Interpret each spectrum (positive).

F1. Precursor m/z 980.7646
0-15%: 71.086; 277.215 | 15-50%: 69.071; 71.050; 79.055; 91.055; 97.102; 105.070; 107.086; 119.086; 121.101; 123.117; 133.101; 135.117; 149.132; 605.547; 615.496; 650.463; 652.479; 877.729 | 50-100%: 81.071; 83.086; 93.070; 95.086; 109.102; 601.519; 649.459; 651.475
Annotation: Low-mass fragments fit 149.132 C11H17+, 135.117 C10H15+, 133.101 C10H13+, 123.117 C9H15+, 121.101 C9H13+, 119.086 C9H11+, 109.102 C8H13+, 107.086 C8H11+, 105.070 C8H9+, 97.102 C7H13+, 95.086 C7H11+, 93.070 C7H9+, 91.055 C7H7+, 83.086 C6H11+, 81.071 C6H9+, 79.055 C6H7+, 71.086 C5H11+, 71.050 C4H7O+, 69.071 C5H9+. Often a marker: 91.055 (benzyl or tropylium); isomers are possible. Retention time: 11.9 min.

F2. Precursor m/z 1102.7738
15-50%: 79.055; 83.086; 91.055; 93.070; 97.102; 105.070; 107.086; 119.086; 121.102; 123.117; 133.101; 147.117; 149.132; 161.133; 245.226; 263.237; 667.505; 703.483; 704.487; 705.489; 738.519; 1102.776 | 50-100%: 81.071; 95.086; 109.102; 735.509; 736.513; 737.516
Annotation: Low-mass fragments fit 161.133 C12H17+, 149.132 C11H17+, 147.117 C11H15+, 133.101 C10H13+, 123.117 C9H15+, 121.102 C9H13+, 119.086 C9H11+, 109.102 C8H13+, 107.086 C8H11+, 105.070 C8H9+, 97.102 C7H13+, 95.086 C7H11+, 93.070 C7H9+, 91.055 C7H7+, 83.086 C6H11+, 81.071 C6H9+, 79.055 C6H7+. Often a marker: 91.055 (benzyl or tropylium); isomers are possible. Retention time: 11.9 min.

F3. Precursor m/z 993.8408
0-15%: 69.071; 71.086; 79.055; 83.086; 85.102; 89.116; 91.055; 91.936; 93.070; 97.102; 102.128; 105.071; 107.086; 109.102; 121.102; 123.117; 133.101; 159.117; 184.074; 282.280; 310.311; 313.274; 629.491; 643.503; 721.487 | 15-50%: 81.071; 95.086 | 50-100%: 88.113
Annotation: Low-mass fragments fit 121.102 C9H13+, 109.102 C8H13+, 102.128 C6H16N+, 97.102 C7H13+, 95.086 C7H11+, 93.070 C7H9+, 91.055 C7H7+, 88.113 C5H14N+, 83.086 C6H11+, 81.071 C6H9+, 79.055 C6H7+, 71.086 C5H11+, 69.071 C5H9+. Retention time: 11.9 min.

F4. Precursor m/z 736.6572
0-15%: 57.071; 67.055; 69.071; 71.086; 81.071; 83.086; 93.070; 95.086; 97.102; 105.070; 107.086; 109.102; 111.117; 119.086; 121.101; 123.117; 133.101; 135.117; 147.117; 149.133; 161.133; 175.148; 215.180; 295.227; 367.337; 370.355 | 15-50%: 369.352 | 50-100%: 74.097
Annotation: Tentative composition C49H86NO3+. Retention time: 11.9 min.
Peaks:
- 369.352 = C27H45+
- 175.148 = C13H19+
- 161.133 = C12H17+
- 149.133 = C11H17+
- 147.117 = C11H15+
- 135.117 = C10H15+
- 133.101 = C10H13+
- 123.117 = C9H15+
- 121.101 = C9H13+
- 109.102 = C8H13+
- 107.086 = C8H11+
- 105.070 = C8H9+
- 97.102 = C7H13+
- 95.086 = C7H11+
- 93.070 = C7H9+
- 83.086 = C6H11+
- 81.071 = C6H9+
- 69.071 = C5H9+
- 67.055 = C5H7+

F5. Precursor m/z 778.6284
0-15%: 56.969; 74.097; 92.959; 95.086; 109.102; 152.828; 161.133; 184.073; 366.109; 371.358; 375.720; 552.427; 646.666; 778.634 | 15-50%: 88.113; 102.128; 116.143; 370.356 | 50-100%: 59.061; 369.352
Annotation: Low-mass fragments fit 161.133 C12H17+, 116.143 C7H18N+, 109.102 C8H13+, 102.128 C6H16N+, 95.086 C7H11+, 88.113 C5H14N+, 74.097 C4H12N+, 59.061 C2H7N2+. Retention time: 12.0 min.

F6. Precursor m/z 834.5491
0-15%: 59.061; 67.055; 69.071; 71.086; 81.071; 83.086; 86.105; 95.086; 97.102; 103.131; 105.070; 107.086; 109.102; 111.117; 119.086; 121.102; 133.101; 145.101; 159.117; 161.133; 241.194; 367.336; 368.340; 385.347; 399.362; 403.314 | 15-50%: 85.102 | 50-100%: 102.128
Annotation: Low-mass fragments fit 102.128 C6H16N+, 85.102 C6H13+, 81.071 C6H9+. Retention time: 12.0 min.

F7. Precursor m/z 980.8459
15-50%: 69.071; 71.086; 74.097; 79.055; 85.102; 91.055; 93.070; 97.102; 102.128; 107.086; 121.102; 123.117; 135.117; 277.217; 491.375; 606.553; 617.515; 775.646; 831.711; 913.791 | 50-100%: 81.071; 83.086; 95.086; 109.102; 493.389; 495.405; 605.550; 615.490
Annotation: Low-mass fragments fit 135.117 C10H15+, 123.117 C9H15+, 121.102 C9H13+, 109.102 C8H13+, 107.086 C8H11+, 102.128 C6H16N+, 97.102 C7H13+, 95.086 C7H11+, 93.070 C7H9+, 91.055 C7H7+, 85.102 C6H13+, 83.086 C6H11+, 81.071 C6H9+, 79.055 C6H7+, 74.097 C4H12N+, 71.086 C5H11+, 69.071 C5H9+. Often a marker: 91.055 (benzyl or tropylium); isomers are possible. Retention time: 12.0 min.

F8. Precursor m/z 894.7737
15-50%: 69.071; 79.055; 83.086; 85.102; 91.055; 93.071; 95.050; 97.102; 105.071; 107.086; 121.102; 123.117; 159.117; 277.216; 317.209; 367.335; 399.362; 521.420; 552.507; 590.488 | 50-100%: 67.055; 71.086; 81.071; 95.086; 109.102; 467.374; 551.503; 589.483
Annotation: Low-mass fragments fit 159.117 C12H15+, 123.117 C9H15+, 121.102 C9H13+, 109.102 C8H13+, 107.086 C8H11+, 105.071 C8H9+, 97.102 C7H13+, 95.086 C7H11+, 93.071 C7H9+, 91.055 C7H7+, 85.102 C6H13+, 83.086 C6H11+, 81.071 C6H9+, 79.055 C6H7+, 71.086 C5H11+, 69.071 C5H9+, 67.055 C5H7+. Often a marker: 91.055 (benzyl or tropylium); isomers are possible. Retention time: 12.0 min.

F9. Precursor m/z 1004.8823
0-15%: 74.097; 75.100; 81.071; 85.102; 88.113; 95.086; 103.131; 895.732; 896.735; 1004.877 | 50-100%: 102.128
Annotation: Low-mass fragments fit 102.128 C6H16N+, 85.102 C6H13+, 74.097 C4H12N+. Retention time: 12.0 min.

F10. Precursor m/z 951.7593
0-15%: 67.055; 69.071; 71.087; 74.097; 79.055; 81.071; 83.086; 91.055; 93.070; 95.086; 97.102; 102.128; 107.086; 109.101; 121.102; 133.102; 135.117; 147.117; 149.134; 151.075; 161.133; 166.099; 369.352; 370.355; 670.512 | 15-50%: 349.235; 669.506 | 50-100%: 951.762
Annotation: Tentative composition C58H104NaO8+. Retention time: 12.0 min.
Peaks:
- 951.762 = C58H104NaO8+ (precursor)
- 669.506 = C40H70NaO6+
- 349.235 = C19H34NaO4+
- 166.099 = C10H14O2+•
- 161.133 = C12H17+
- 151.075 = C9H11O2+
- 149.134 = C11H17+
- 147.117 = C11H15+
- 135.117 = C10H15+
- 133.102 = C10H13+
- 121.102 = C9H13+
- 109.101 = C8H13+
- 107.086 = C8H11+
- 97.102 = C7H13+
- 95.086 = C7H11+
- 93.070 = C7H9+
- 91.055 = C7H7+
- 83.086 = C6H11+
- 81.071 = C6H9+
- 79.055 = C6H7+
- 71.087 = C5H11+
- 69.071 = C5H9+
- 67.055 = C5H7+

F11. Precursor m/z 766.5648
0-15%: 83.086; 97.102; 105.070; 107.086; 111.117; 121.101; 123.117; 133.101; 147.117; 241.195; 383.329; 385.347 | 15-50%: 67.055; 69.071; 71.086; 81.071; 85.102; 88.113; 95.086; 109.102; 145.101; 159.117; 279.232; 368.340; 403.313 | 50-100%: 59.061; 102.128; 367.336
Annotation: Low-mass fragments fit 159.117 C12H15+, 147.117 C11H15+, 145.101 C11H13+, 133.101 C10H13+, 123.117 C9H15+, 121.101 C9H13+, 111.117 C8H15+, 109.102 C8H13+, 107.086 C8H11+, 105.070 C8H9+, 102.128 C6H16N+, 97.102 C7H13+, 95.086 C7H11+, 88.113 C5H14N+, 85.102 C6H13+, 83.086 C6H11+, 81.071 C6H9+, 71.086 C5H11+, 69.071 C5H9+, 67.055 C5H7+, 59.061 C2H7N2+. Retention time: 12.0 min.

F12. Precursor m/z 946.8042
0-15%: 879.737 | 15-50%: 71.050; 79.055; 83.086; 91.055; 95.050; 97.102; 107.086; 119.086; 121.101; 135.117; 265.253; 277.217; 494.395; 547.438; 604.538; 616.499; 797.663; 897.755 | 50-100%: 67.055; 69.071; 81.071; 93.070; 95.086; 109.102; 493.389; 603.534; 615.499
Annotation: Tentative composition C58H108NO8+. Retention time: 12.0 min.
Peaks:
- 897.755 = C57H101O7+ loss of CH7NO
- 615.499 = C39H67O5+
- 603.534 = C39H71O4+
- 547.438 = C34H59O5+
- 494.395 = C37H50+•
- 493.389 = C30H53O5+
- 277.217 = C18H29O2+
- 265.253 = C18H33O+
- 135.117 = C10H15+
- 121.101 = C9H13+
- 119.086 = C9H11+
- 109.102 = C8H13+
- 107.086 = C8H11+
- 97.102 = C7H13+
- 95.086 = C7H11+
- 95.050 = C6H7O+
- 93.070 = C7H9+
- 91.055 = C7H7+
- 83.086 = C6H11+
- 81.071 = C6H9+
- 79.055 = C6H7+
- 71.050 = C4H7O+
- 69.071 = C5H9+
- 67.055 = C5H7+

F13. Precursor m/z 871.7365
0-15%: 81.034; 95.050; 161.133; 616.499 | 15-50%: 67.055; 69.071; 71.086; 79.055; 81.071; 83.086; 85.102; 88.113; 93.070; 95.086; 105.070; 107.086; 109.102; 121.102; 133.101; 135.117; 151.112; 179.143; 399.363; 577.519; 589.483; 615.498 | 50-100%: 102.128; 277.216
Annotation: C55H99O7+; most likely C55H98O7 as [M+H]+. No structure assigned. Likely class: Glycerolipids. This scan alone may not settle the call. Retention time: 12.0 min.
Peaks:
- 615.498 = C39H67O5+
- 589.483 = C37H65O5+
- 577.519 = C37H69O4+
- 399.363 = C28H47O+
- 277.216 = C18H29O2+
- 179.143 = C12H19O+
- 161.133 = C12H17+
- 151.112 = C10H15O+
- 135.117 = C10H15+
- 133.101 = C10H13+
- 121.102 = C9H13+
- 109.102 = C8H13+
- 107.086 = C8H11+
- 105.070 = C8H9+
- 95.086 = C7H11+
- 95.050 = C6H7O+
- 93.070 = C7H9+
- 85.102 = C6H13+
- 83.086 = C6H11+
- 81.071 = C6H9+
- 81.034 = C5H5O+
- 79.055 = C6H7+
- 71.086 = C5H11+
- 69.071 = C5H9+
- 67.055 = C5H7+

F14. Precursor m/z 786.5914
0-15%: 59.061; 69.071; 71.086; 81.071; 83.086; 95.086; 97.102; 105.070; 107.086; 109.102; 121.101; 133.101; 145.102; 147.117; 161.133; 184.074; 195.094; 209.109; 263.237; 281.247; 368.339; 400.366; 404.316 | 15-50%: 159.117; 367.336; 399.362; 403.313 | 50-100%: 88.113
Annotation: Low-mass fragments fit 161.133 C12H17+, 159.117 C12H15+, 147.117 C11H15+, 145.102 C11H13+, 133.101 C10H13+, 121.101 C9H13+, 109.102 C8H13+, 107.086 C8H11+, 105.070 C8H9+, 97.102 C7H13+, 95.086 C7H11+, 88.113 C5H14N+, 83.086 C6H11+, 81.071 C6H9+, 71.086 C5H11+, 69.071 C5H9+, 59.061 C2H7N2+. Retention time: 12.0 min.

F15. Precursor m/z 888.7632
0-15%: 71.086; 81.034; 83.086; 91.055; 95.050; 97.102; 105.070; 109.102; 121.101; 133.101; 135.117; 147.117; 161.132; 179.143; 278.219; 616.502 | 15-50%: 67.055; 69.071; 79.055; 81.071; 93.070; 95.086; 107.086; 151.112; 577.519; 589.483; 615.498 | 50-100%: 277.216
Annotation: Tentative composition C55H102NO7+. Retention time: 12.0 min.
Peaks:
- 615.498 = C39H67O5+
- 589.483 = C37H65O5+
- 577.519 = C37H69O4+
- 277.216 = C18H29O2+
- 179.143 = C12H19O+
- 161.132 = C12H17+
- 151.112 = C10H15O+
- 147.117 = C11H15+
- 135.117 = C10H15+
- 133.101 = C10H13+
- 121.101 = C9H13+
- 109.102 = C8H13+
- 107.086 = C8H11+
- 105.070 = C8H9+
- 97.102 = C7H13+
- 95.086 = C7H11+
- 95.050 = C6H7O+
- 93.070 = C7H9+
- 91.055 = C7H7+
- 83.086 = C6H11+
- 81.071 = C6H9+
- 81.034 = C5H5O+
- 79.055 = C6H7+
- 71.086 = C5H11+
- 69.071 = C5H9+
- 67.055 = C5H7+

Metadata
Species: Homo sapiens
Study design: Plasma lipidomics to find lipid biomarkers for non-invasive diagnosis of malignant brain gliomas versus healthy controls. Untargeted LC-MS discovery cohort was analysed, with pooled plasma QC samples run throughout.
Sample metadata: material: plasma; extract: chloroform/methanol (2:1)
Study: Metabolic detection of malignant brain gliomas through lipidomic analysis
